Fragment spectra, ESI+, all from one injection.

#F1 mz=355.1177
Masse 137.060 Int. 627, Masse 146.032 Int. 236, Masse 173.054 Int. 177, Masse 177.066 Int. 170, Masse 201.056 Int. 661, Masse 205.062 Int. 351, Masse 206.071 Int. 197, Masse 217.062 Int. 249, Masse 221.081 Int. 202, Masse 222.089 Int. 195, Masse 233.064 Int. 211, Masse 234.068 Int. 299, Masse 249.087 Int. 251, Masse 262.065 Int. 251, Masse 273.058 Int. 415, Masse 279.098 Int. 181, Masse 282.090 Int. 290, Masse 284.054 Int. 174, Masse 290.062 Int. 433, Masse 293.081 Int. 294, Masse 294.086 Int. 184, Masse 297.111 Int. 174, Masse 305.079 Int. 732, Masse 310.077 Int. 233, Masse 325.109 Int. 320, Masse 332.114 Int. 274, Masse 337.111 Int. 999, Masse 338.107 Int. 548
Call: Best ion formula, uncertain: C20H19O6+. It comes off at 4.0 min.

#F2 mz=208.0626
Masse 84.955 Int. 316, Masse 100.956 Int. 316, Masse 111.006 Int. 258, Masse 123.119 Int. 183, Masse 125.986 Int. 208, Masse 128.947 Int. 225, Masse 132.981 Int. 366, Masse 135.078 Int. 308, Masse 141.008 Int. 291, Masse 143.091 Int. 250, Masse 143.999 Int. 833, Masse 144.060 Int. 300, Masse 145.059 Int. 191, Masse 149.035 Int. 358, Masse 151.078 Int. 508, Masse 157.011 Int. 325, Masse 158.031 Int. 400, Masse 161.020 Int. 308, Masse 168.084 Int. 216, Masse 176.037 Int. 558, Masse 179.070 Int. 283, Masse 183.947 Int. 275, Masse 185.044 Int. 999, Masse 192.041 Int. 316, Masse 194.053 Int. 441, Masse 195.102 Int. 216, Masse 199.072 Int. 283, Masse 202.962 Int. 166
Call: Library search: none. No formula scored well. Neutral losses: CH4O to 176.037. It comes off at 5.8 min.

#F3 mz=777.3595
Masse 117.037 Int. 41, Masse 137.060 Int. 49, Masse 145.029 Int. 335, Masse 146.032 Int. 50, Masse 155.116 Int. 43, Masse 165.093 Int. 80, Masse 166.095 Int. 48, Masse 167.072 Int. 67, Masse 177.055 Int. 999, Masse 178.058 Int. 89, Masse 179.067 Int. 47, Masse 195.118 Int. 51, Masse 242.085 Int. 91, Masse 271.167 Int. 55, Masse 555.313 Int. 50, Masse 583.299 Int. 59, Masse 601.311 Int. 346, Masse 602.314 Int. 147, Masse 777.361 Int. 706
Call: Best ion formula, uncertain: C42H53N2O12+. It comes off at 4.0 min.
Peak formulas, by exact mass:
- 137.060: C8H9O2+
- 145.029: C9H5O2+
- 177.055: C10H9O3+
- 179.067: C5H11N2O5+
- 601.311: C32H45N2O9+
- 777.361: C42H53N2O12+ (precursor)

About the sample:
Source: Citrus sinensis
Mass spectrometer: maXis 4G
Study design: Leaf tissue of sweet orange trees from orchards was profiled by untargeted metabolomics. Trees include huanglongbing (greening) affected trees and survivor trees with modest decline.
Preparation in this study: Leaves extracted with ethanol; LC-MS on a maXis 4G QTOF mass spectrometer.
Material: leaf
Extract: ethanol
Method: maXis 4G LC-MS
Project: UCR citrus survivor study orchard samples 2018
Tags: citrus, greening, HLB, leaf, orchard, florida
